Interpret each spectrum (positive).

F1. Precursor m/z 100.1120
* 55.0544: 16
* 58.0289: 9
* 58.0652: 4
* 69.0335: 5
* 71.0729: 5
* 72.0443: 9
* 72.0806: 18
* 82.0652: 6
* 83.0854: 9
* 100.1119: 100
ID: C6H14N+; most likely C6H13N as [M+H]+. No structure assigned. The spectrum may be mixed. It comes off at 18.9 min. Energy setting: 40.
Peak formulas, by exact mass: 55.0544 = C4H7+ (loss of C2H7N) | 58.0652 = C3H8N+ (loss of C3H6) | 72.0806 = C4H10N+ (loss of C2H4) | 83.0854 = C6H11+ (loss of NH3) | 100.1119 = precursor
Ranked candidates for C6H13N [M+H]+: Cyclohexylamine, NC1CCCCC1 12% | 2,2,3,3-tetramethylaziridine, CC1(C)NC1(C)C 4% | not listed 84%

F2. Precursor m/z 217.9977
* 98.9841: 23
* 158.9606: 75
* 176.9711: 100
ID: Tentative composition C3H10NO6P2+. It comes off at 19.0 min. Energy setting: 40.
Peak formulas, by exact mass: 158.9606 = CH5O5P2+ (loss of C2H5NO) | 176.9711 = CH7O6P2+ (loss of C2H3N)

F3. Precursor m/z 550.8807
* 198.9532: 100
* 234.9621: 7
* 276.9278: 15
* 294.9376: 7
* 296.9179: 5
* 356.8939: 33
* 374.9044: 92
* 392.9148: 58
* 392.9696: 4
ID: Likely inorganic or metal-containing ion. It comes off at 19.0 min. Energy setting: 40.

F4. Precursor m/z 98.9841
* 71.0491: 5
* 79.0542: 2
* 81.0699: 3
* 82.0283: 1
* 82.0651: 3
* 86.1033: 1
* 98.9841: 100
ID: Tentative composition H4O4P+. Possibly formed in the source. It comes off at 19.0 min. Energy setting: 40.

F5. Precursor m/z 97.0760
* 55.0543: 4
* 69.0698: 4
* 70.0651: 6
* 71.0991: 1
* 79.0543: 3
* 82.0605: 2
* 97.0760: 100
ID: C5H9N2+; most likely C5H8N2 as [M+H]+. No structure assigned. It comes off at 19.0 min. Energy setting: 40.

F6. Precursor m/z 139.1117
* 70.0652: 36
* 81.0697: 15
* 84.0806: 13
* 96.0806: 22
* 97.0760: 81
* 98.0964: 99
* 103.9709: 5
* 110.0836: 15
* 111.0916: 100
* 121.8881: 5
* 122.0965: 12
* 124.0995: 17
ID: Fragments with one fitting formula: 111.0916 C6H11N2+, 98.0964 C6H12N+, 97.0760 C5H9N2+, 96.0806 C6H10N+, 84.0806 C5H10N+, 81.0697 C6H9+, 70.0652 C4H8N+. Often a marker: 70.0652 (proline immonium); isomers are possible. The spectrum may be mixed. It comes off at 19.0 min. Energy setting: 40.

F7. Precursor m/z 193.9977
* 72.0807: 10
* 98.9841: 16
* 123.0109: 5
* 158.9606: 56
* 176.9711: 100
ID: Likely Medronic acid, O=P(O)(O)CP(=O)(O)O (CH6O6P2, [M+NH4]+). Likely class: Organic phosphonic acids and derivatives. It comes off at 19.0 min. Energy setting: 40.
Peak formulas, by exact mass: 158.9606 = CH5O5P2+ (loss of H2O + NH3) | 176.9711 = CH7O6P2+ (loss of NH3)
Ranked candidates for CH6O6P2 [M+NH4]+: Medronic acid, O=P(O)(O)CP(=O)(O)O 80% | not listed 20%

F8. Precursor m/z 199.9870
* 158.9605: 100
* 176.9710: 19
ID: Tentative composition C3H8NO5P2+. It comes off at 19.0 min. Energy setting: 40.
Peak formulas, by exact mass: 158.9605 = CH5O5P2+ (loss of C2H3N)

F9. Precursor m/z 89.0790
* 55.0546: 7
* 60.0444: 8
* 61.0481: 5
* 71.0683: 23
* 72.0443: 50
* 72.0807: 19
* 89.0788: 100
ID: Neutral losses: H2O to 71.0683. It comes off at 19.0 min. Energy setting: 40.

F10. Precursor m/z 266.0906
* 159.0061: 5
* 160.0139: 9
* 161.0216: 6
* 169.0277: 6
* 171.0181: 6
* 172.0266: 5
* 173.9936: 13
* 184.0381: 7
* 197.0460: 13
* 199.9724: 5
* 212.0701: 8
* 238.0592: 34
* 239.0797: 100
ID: Neutral losses: HCN to 239.0797, C2H4 to 238.0592. It comes off at 19.0 min. Energy setting: 40.

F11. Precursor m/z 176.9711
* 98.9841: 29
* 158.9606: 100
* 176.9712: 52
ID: [M+H]+ of CH6O6P2; a weak lead is Medronic acid, O=P(O)(O)CP(=O)(O)O or something close to it. Likely class: Organic phosphonic acids and derivatives. It comes off at 19.0 min. Energy setting: 40.
Peak formulas, by exact mass: 158.9606 = CH5O5P2+ (loss of H2O) | 176.9712 = precursor
Ranked candidates for CH6O6P2 [M+H]+: Medronic acid, O=P(O)(O)CP(=O)(O)O 47% | not listed 53%

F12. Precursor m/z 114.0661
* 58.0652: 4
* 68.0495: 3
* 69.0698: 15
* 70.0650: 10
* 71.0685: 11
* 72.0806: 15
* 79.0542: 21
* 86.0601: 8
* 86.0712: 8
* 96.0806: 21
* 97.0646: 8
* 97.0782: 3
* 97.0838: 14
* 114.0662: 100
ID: The ion is C4H8N3O+. The spectrum may be mixed. It comes off at 19.0 min. Energy setting: 40.

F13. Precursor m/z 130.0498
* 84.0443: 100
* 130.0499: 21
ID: C5H8NO3+; most likely C5H7NO3 as [M+H]+. No structure assigned. It comes off at 19.0 min. Energy setting: 40.
Peak formulas, by exact mass: 84.0443 = C4H6NO+ (loss of CH2O2) | 130.0499 = precursor
Ranked candidates for C5H7NO3 [M+H]+: Pyroglutamic acid, O=C1CCC(C(=O)O)N1 30% | 2-methylidene-1,3-oxazolidine-4-carboxylic acid, C=C1NC(C(=O)O)CO1 5% | not listed 65%

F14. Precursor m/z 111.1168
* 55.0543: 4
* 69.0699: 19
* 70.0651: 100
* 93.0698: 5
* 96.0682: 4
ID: Fragments with one fitting formula: 69.0699 C5H9+. The spectrum may be mixed. It comes off at 19.0 min. Energy setting: 40.

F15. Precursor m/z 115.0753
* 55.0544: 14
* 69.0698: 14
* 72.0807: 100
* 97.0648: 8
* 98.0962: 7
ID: C6H11O2+; most likely C6H10O2 as [M+H]+. No structure assigned. Much of the strong signal is not assigned to this ion. The spectrum may be mixed. It comes off at 19.0 min. Energy setting: 40.

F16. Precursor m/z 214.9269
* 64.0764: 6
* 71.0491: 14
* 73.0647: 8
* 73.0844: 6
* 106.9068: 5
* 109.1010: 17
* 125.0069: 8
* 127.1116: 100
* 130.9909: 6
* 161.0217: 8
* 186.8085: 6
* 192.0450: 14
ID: The ion is CH6KO6P2+. Another ion of the same compound would help confirm this. The spectrum may be mixed. It comes off at 19.0 min. Energy setting: 40.

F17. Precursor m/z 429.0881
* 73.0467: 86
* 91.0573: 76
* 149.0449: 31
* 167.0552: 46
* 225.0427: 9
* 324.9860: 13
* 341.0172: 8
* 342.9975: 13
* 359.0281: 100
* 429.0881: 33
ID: Likely siloxane background ion. It comes off at 19.0 min. Energy setting: 40.

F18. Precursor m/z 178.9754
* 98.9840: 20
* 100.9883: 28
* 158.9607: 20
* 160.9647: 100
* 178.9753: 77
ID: Likely inorganic or metal-containing ion. It comes off at 19.0 min. Energy setting: 40.

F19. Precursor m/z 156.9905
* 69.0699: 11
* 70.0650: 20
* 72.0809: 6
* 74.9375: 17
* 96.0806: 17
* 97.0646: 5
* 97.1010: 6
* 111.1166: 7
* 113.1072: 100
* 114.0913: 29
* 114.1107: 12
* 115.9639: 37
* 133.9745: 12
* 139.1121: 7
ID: Likely inorganic or metal-containing ion. A better scan would help confirm this. The spectrum may be mixed. It comes off at 19.0 min. Energy setting: 40.

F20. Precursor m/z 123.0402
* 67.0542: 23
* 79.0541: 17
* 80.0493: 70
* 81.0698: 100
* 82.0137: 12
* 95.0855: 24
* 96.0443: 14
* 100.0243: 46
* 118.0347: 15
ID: Fragments with one fitting formula: 67.0542 C5H7+. The spectrum may be mixed. It comes off at 19.0 min. Energy setting: 40.

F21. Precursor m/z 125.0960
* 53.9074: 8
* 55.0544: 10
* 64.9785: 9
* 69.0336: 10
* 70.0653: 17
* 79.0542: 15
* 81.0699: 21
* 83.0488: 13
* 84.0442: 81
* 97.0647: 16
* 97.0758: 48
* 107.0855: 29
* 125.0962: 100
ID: Neutral losses: H2O to 107.0855. Fragments with one fitting formula: 107.0855 C8H11+, 97.0758 C5H9N2+, 97.0647 C6H9O+, 83.0488 C5H7O+, 81.0699 C6H9+, 79.0542 C6H7+, 70.0653 C4H8N+, 69.0336 C4H5O+, 55.0544 C4H7+. Often a marker: 70.0653 (proline immonium); isomers are possible. The spectrum may be mixed. It comes off at 19.0 min. Energy setting: 40.

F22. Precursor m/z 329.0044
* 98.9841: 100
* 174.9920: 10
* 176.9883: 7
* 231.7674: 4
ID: Tentative composition C9H19Cl3O4P+. What was isolated is the M+2 isotope of that ion. It comes off at 19.0 min. Energy setting: 40.

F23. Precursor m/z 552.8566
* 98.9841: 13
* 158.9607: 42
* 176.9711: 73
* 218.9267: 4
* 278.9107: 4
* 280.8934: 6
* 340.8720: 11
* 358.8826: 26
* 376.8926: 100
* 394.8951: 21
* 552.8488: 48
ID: Likely inorganic or metal-containing ion. The spectrum may be mixed. It comes off at 19.0 min. Energy setting: 40.

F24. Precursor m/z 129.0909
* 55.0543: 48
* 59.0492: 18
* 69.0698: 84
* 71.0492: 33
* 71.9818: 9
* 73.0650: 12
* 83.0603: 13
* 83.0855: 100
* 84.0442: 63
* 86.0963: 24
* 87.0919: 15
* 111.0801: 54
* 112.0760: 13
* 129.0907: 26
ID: Neutral losses: H2O to 111.0801, CH2O2 to 83.0855, C2H4O2 to 69.0698. Fragments with one fitting formula: 111.0801 C7H11O+, 87.0919 C4H11N2+, 84.0442 C4H6NO+, 83.0855 C6H11+, 83.0603 C4H7N2+, 73.0650 C4H9O+, 71.0492 C4H7O+, 69.0698 C5H9+, 59.0492 C3H7O+, 55.0543 C4H7+. Often a marker: 84.0442 (glutamate or glutamine fragment); isomers are possible. It comes off at 19.0 min. Energy setting: 40.

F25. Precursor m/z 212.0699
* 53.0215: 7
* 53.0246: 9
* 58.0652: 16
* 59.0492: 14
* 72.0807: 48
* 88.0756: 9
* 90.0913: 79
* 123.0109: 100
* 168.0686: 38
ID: Fragments with one fitting formula: 90.0913 C4H12NO+, 88.0756 C4H10NO+, 72.0807 C4H10N+, 59.0492 C3H7O+, 58.0652 C3H8N+. The spectrum may be mixed. It comes off at 19.0 min. Energy setting: 40.

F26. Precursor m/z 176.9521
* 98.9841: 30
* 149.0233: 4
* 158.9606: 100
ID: Likely inorganic or metal-containing ion. The spectrum may be mixed. It comes off at 19.0 min. Energy setting: 40.

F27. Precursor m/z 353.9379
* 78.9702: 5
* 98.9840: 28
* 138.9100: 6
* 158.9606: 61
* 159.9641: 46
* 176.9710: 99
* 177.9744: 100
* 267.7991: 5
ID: Likely inorganic or metal-containing ion. It comes off at 19.0 min. Energy setting: 40.

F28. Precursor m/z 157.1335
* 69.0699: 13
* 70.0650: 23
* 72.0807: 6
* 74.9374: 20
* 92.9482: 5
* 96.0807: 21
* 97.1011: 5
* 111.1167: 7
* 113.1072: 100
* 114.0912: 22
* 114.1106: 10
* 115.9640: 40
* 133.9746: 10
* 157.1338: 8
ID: C8H17N2O+; most likely C8H16N2O as [M+H]+. No structure assigned. The spectrum may be mixed. It comes off at 19.0 min. Energy setting: 40.
Peak formulas, by exact mass: 69.0699 = C5H9+ (loss of C3H8N2O) | 70.0650 = C4H8N+ (loss of C4H9NO) | 72.0807 = C4H10N+ (loss of C4H7NO) | 96.0807 = C6H10N+ (loss of C2H7NO) | 97.1011 = C7H13+ (loss of CH4N2O) | 113.1072 = C6H13N2+ (loss of C2H4O) | 114.0912 = C6H12NO+ (loss of C2H5N) | 157.1338 = precursor

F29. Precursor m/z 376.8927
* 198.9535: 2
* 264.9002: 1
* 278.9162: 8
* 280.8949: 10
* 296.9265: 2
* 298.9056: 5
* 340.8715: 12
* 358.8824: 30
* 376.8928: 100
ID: Likely inorganic or metal-containing ion. It comes off at 19.0 min. Energy setting: 40.

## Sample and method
Mass spectrometer: Thermo Q Exactive HF-X Orbitrap
Sample: run type: pooled QC; method: data-dependent MS/MS, positive mode; chromatography: HILIC; SeQuant ZIC- pHILIC (150 x 2.1mm,5um); material: Brain
Title: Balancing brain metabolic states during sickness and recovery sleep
